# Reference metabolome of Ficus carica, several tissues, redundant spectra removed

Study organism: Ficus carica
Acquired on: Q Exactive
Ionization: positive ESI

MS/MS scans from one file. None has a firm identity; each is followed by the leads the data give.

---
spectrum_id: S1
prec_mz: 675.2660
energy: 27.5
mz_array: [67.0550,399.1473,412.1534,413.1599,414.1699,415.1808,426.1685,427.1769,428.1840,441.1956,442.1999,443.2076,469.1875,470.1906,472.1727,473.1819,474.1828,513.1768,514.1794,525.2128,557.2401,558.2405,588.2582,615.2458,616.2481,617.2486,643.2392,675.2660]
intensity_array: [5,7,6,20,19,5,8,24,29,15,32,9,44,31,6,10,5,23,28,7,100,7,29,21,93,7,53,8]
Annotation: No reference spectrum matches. No confident formula. Losses from the precursor: CH4O to 643.2392, C2H4O2 to 615.2458.

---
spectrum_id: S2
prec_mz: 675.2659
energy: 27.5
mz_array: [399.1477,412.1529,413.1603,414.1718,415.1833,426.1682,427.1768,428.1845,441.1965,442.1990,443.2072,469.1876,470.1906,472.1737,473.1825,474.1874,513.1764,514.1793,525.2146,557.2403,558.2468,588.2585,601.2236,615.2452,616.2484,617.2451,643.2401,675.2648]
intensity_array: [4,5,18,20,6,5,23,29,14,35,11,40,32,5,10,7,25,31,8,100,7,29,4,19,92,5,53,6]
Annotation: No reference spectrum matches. No confident formula. Losses from the precursor: CH4O to 643.2401, C2H4O2 to 615.2452.

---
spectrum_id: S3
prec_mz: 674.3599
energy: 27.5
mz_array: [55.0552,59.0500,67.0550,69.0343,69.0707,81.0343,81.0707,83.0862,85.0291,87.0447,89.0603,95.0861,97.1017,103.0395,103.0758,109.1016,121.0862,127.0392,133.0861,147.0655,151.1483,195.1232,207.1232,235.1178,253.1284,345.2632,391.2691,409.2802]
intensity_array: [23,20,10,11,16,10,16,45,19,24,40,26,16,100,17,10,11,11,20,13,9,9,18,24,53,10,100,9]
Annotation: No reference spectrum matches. Ranked ion formulas (unconfirmed): C29H56NO16+, score 0.47. Fragments with one fitting formula: 151.1483 C11H19+, 147.0655 C6H11O4+, 133.0861 C6H13O3+, 127.0392 C6H7O3+, 121.0862 C5H13O3+, 109.1016 C8H13+, 103.0758 C5H11O2+, 103.0395 C4H7O3+, 97.1017 C7H13+, 95.0861 C7H11+, 89.0603 C4H9O2+, 87.0447 C4H7O2+, 85.0291 C4H5O2+. Possible markers: 133.0861 (polyethylene glycol unit), 89.0603 (polyethylene glycol unit).

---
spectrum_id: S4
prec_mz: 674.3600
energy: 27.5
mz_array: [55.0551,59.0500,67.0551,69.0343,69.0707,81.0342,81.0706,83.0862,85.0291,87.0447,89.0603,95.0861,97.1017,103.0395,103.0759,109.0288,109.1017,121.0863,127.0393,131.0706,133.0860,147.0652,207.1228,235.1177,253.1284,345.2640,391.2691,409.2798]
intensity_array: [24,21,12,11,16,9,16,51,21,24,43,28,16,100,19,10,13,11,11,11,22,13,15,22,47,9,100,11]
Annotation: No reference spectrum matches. Ranked ion formulas (unconfirmed): C29H56NO16+, score 0.50. If right, neutral C29H52O16, [M+NH4]+. Under C29H56NO16+: fragments: 409.2798 C20H41O8+, 391.2691 C20H39O7+, 345.2640 C19H37O5+, 253.1284 C10H21O7+, 235.1177 C10H19O6+, 207.1228 C9H19O5+, 147.0652 C6H11O4+, 133.0860 C6H13O3+, 131.0706 C6H11O3+, 127.0393 C6H7O3+, 121.0863 C5H13O3+, 109.1017 C8H13+, 109.0288 C6H5O2+, 103.0759 C5H11O2+, 103.0395 C4H7O3+, 97.1017 C7H13+, 95.0861 C7H11+, 89.0603 C4H9O2+, 87.0447 C4H7O2+, 85.0291 C4H5O2+, 83.0862 C6H11+, 81.0706 C6H9+, 81.0342 C5H5O+, 69.0707 C5H9+, 69.0343 C4H5O+, 67.0551 C5H7+, 59.0500 C3H7O+, 55.0551 C4H7+.

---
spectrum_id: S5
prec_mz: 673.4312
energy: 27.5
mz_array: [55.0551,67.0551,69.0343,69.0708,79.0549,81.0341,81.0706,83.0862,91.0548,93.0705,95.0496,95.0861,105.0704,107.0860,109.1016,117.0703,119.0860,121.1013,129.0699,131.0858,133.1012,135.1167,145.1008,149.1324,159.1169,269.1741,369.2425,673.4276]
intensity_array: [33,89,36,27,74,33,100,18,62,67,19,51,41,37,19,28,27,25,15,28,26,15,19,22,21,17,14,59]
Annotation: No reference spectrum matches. No confident formula. Fragments with one fitting formula: 159.1169 C12H15+, 149.1324 C11H17+, 135.1167 C10H15+, 133.1012 C10H13+, 131.0858 C10H11+, 129.0699 C10H9+, 121.1013 C9H13+, 119.0860 C9H11+, 117.0703 C9H9+, 109.1016 C8H13+, 107.0860 C8H11+, 105.0704 C8H9+, 95.0861 C7H11+, 95.0496 C6H7O+, 93.0705 C7H9+, 91.0548 C7H7+, 83.0862 C6H11+, 81.0341 C5H5O+. Possible markers: 91.0548 (benzyl or tropylium).

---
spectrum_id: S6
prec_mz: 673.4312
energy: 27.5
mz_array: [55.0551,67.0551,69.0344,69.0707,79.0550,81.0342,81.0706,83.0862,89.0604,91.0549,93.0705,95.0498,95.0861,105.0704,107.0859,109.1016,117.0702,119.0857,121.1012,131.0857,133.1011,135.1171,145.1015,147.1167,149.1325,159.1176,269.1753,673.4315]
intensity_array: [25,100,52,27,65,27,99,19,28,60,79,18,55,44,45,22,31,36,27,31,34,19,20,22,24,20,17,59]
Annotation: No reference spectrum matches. No confident formula. Fragments with one fitting formula: 159.1176 C12H15+, 149.1325 C11H17+, 147.1167 C11H15+, 145.1015 C11H13+, 135.1171 C10H15+, 133.1011 C10H13+, 131.0857 C10H11+, 121.1012 C9H13+, 119.0857 C9H11+, 117.0702 C9H9+, 109.1016 C8H13+, 107.0859 C8H11+, 105.0704 C8H9+, 95.0861 C7H11+, 95.0498 C6H7O+, 93.0705 C7H9+, 91.0549 C7H7+, 89.0604 C4H9O2+, 83.0862 C6H11+. Possible markers: 91.0549 (benzyl or tropylium), 89.0604 (polyethylene glycol unit).

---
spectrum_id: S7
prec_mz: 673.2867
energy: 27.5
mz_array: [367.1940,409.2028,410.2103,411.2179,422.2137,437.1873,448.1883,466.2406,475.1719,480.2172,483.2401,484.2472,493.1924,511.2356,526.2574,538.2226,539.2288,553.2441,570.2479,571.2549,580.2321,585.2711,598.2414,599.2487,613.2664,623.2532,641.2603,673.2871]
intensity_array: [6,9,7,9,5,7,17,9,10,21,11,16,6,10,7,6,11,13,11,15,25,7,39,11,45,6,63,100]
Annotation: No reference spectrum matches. Ranked ion formulas (unconfirmed): C36H41N4O9+, score 0.10. Losses from the precursor: CH4O to 641.2603, C2H4O2 to 613.2664, C6H10O5 to 511.2356.

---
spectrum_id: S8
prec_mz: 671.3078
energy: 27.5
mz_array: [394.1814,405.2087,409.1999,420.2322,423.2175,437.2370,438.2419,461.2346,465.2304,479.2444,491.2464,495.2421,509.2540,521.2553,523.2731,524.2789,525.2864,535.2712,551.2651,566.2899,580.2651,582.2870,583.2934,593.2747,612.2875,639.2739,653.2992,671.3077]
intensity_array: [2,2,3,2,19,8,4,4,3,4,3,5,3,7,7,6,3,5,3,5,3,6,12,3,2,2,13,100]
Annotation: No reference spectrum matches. Ranked ion formulas (unconfirmed): C37H43N4O8+, score 0.48. Losses from the precursor: H2O to 653.2992, C6H12O6 to 491.2464.

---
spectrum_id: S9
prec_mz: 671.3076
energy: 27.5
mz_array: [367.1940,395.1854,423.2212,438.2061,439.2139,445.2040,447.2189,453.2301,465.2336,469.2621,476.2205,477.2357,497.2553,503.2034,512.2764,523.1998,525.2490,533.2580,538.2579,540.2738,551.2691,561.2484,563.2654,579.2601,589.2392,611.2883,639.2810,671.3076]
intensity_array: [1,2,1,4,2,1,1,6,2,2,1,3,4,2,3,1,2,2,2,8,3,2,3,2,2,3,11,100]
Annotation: Ion C37H43N4O8+, likely [M+H]+ of C37H42N4O8; structure open. Estimated probability 0.83.
Structure candidates for C37H42N4O8 [M+H]+, most likely first: CCC1c2cc3[nH]c(c(C(=O)C(=O)OC)c4nc(cc5[nH]c(cc(n2)C1C)c(C(C)=O)c5C)C(C)C4CCC(=O)OC)c(C(=O)OC)c3C (0.11) | CCc1c(C(=O)OC)c2[nH]c1cc1nc(cc3[nH]c(cc4nc(c2CC(=O)OC)C(CCC(=O)OC)C4C)c(C)c3C=O)C(=O)C1(C)CC (0.08) | other (0.81)
Assigned peaks: 367.1940 C26H25NO+• | 395.1854 C24H27O5+ | 423.2212 C29H29NO2+• | 439.2139 C27H27N4O2+ | 445.2040 C29H25N4O+ | 453.2301 C28H29N4O2+ | 465.2336 C34H29N2+ | 477.2357 C23H33N4O7+ | 512.2764 C28H38N3O6+ | 533.2580 C35H35NO4+• | 551.2691 C35H37NO5+• | 561.2484 C33H37O8+ | 579.2601 C34H35N4O5+ | 611.2883 C35H39N4O6+ | 639.2810 C36H39N4O7+ | 671.3076 C37H43N4O8+ (precursor)

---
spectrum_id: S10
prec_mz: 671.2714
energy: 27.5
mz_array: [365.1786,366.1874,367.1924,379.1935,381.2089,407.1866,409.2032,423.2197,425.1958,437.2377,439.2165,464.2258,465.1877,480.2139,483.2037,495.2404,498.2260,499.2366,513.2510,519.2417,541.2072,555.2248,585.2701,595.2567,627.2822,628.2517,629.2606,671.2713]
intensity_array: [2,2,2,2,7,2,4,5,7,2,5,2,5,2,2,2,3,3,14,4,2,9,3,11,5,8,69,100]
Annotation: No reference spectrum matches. Ranked ion formulas (unconfirmed): C36H39N4O9+, score 0.27. Losses from the precursor: C2H2O to 629.2606.

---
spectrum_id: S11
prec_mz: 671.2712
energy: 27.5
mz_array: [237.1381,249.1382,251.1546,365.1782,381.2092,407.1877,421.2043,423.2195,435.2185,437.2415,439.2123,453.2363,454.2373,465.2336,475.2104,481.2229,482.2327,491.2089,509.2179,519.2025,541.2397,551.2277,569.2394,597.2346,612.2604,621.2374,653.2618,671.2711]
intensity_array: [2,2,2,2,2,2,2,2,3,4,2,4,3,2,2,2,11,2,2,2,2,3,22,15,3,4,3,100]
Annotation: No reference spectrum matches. Ranked ion formulas (unconfirmed): C36H39N4O9+, score 0.58. If right, neutral C36H38N4O9, [M+H]+. Under C36H39N4O9+: assigned ions: 653.2618 C36H37N4O8+, 621.2374 C35H33N4O7+, 597.2346 C33H33N4O7+, 569.2394 C32H33N4O6+, 551.2277 C31H35O9+, 482.2327 C31H32NO4+, 465.2336 C34H29N2+, 423.2195 C27H27N4O+, 407.1877 C26H23N4O+, 251.1546 C17H19N2+, 249.1382 C17H17N2+, 237.1381 C16H17N2+. Losses from the precursor: H2O to 653.2618, C6H10O5 to 509.2179, C6H12O6 to 491.2089.

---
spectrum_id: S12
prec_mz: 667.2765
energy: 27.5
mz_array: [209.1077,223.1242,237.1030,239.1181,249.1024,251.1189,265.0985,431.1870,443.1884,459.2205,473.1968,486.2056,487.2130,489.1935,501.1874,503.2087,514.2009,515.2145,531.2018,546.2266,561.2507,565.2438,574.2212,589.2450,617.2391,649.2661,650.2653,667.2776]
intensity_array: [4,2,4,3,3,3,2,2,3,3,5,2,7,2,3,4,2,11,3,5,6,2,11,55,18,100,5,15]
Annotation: Ion C37H39N4O8+, likely [M+H]+ of C37H38N4O8; structure open. Likely class: Tetrapyrroles and derivatives. Estimated probability 0.71.
Assigned peaks: 209.1077 C14H13N2+ | 515.2145 C25H31N4O8+ | 574.2212 C31H32N3O8+ | 589.2450 C35H33N4O5+ | 617.2391 C36H33N4O6+ | 649.2661 C37H37N4O7+ | 667.2776 C37H39N4O8+ (precursor)

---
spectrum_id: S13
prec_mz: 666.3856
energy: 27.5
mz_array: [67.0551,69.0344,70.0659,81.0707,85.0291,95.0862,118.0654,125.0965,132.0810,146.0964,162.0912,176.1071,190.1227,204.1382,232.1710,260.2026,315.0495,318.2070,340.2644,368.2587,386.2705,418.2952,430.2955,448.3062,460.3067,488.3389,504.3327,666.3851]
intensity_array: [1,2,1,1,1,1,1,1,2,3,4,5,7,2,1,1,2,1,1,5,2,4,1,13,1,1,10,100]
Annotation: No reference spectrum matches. Ranked ion formulas (unconfirmed): C35H56NO11+, score 0.62. Under C35H56NO11+: fragments: 504.3327 C29H46NO6+, 488.3389 C29H46NO5+, 460.3067 C27H42NO5+, 448.3062 C26H42NO5+, 430.2955 C26H40NO4+, 418.2952 C25H40NO4+, 386.2705 C24H36NO3+, 368.2587 C24H34NO2+, 340.2644 C23H34NO+, 318.2070 C19H28NO3+, 315.0495 C16H11O7+, 232.1710 C15H22NO+, 204.1382 C13H18NO+, 190.1227 C12H16NO+, 176.1071 C11H14NO+, 162.0912 C10H12NO+, 125.0965 C8H13O+, 95.0862 C7H11+, 85.0291 C4H5O2+, 81.0707 C6H9+, 69.0344 C4H5O+, 67.0551 C5H7+. Losses from the precursor: C6H10O5 to 504.3327.

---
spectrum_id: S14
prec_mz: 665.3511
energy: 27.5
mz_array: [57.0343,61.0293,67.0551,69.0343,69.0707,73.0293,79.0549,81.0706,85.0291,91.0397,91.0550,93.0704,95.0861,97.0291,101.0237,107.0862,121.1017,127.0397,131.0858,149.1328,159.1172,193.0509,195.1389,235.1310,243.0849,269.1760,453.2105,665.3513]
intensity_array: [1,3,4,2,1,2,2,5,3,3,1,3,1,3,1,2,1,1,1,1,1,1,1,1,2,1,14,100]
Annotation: Ion C33H54NaO12+, likely [M+Na]+ of C33H54O12; structure open. Estimated probability 0.77.
Assigned peaks: 57.0343 C3H5O+ | 61.0293 C2H5O2+ | 67.0551 C5H7+ | 69.0343 C4H5O+ | 69.0707 C5H9+ | 73.0293 C3H5O2+ | 79.0549 C6H7+ | 81.0706 C6H9+ | 85.0291 C4H5O2+ | 91.0397 C3H7O3+ | 91.0550 C7H7+ | 93.0704 C7H9+ | 95.0861 C7H11+ | 97.0291 C5H5O2+ | 101.0237 C4H5O3+ | 107.0862 C8H11+ | 121.1017 C9H13+ | 127.0397 C6H7O3+ | 131.0858 C10H11+ | 149.1328 C11H17+ | 159.1172 C12H15+ | 193.0509 C10H9O4+ | 195.1389 C12H19O2+ | 235.1310 C12H20NaO3+ | 243.0849 C9H16NaO6+ | 269.1760 C15H25O4+ | 453.2105 C21H34NaO9+ | 665.3513 C33H54NaO12+ (precursor)

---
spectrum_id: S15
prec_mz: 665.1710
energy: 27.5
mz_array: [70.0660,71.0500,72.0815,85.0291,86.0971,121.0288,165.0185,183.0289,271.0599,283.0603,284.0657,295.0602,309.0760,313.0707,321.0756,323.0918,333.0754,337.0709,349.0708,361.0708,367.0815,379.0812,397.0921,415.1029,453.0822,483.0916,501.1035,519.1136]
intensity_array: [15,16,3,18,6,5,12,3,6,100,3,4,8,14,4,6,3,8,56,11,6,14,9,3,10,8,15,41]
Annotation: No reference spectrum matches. No confident formula. Losses from the precursor: C6H10O4 to 519.1136. Fragments with one fitting formula: 86.0971 C5H12N+.

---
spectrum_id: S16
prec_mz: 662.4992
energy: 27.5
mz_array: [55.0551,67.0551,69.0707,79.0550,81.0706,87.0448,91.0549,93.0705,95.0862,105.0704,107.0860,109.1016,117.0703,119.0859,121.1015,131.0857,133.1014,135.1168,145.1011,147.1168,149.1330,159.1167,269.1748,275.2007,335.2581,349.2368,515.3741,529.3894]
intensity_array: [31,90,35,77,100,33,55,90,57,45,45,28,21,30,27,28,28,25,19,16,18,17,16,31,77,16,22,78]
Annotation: Ion formula probably C39H68NO7+. Estimated probability 0.59.
Assigned peaks: 55.0551 C4H7+ | 67.0551 C5H7+ | 69.0707 C5H9+ | 79.0550 C6H7+ | 81.0706 C6H9+ | 87.0448 C4H7O2+ | 91.0549 C7H7+ | 93.0705 C7H9+ | 95.0862 C7H11+ | 105.0704 C8H9+ | 107.0860 C8H11+ | 109.1016 C8H13+ | 117.0703 C9H9+ | 119.0859 C9H11+ | 121.1015 C9H13+ | 131.0857 C10H11+ | 133.1014 C10H13+ | 135.1168 C10H15+ | 145.1011 C11H13+ | 147.1168 C11H15+ | 149.1330 C11H17+ | 159.1167 C12H15+ | 269.1748 C15H25O4+ | 275.2007 C18H27O2+ | 335.2581 C21H35O3+ | 515.3741 C32H51O5+ | 529.3894 C33H53O5+

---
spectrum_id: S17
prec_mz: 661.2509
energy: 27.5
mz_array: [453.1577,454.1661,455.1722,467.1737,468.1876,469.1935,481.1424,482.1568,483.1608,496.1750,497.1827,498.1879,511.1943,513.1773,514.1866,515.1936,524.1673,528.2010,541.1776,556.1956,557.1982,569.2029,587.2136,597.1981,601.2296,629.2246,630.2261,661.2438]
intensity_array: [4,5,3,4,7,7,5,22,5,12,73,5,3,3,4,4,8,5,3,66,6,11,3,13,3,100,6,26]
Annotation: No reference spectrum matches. Ranked ion formulas (unconfirmed): C34H37N4O10+, score 0.09. Losses from the precursor: CH4O to 629.2246.

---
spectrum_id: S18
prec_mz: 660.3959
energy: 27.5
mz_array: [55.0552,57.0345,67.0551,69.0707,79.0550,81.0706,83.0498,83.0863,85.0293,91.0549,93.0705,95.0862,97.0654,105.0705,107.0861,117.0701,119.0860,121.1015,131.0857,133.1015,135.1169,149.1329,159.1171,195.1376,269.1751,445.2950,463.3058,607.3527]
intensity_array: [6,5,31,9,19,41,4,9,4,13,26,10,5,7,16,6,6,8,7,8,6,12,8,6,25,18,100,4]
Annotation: Ion C33H58NO12+, likely [M+NH4]+ of C33H54O12; structure open. Estimated probability 0.81.
Assigned peaks: 55.0552 C4H7+ | 57.0345 C3H5O+ | 67.0551 C5H7+ | 69.0707 C5H9+ | 79.0550 C6H7+ | 81.0706 C6H9+ | 83.0863 C6H11+ | 91.0549 C7H7+ | 93.0705 C7H9+ | 95.0862 C7H11+ | 97.0654 C6H9O+ | 105.0705 C8H9+ | 107.0861 C8H11+ | 117.0701 C9H9+ | 119.0860 C9H11+ | 121.1015 C9H13+ | 131.0857 C10H11+ | 133.1015 C10H13+ | 135.1169 C10H15+ | 149.1329 C11H17+ | 159.1171 C12H15+ | 195.1376 C12H19O2+ | 269.1751 C15H25O4+ | 463.3058 C27H43O6+

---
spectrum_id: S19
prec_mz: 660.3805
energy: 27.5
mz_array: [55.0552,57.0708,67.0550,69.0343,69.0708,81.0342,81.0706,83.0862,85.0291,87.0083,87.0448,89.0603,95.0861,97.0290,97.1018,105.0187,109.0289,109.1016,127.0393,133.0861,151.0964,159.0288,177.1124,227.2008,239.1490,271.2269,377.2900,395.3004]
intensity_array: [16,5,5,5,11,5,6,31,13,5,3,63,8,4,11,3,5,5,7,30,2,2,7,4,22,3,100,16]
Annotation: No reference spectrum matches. No confident formula. Fragments with one fitting formula: 133.0861 C6H13O3+, 127.0393 C6H7O3+, 109.1016 C8H13+, 97.1018 C7H13+, 95.0861 C7H11+, 89.0603 C4H9O2+, 87.0083 C3H3O3+, 85.0291 C4H5O2+. Possible markers: 133.0861 (polyethylene glycol unit), 89.0603 (polyethylene glycol unit).
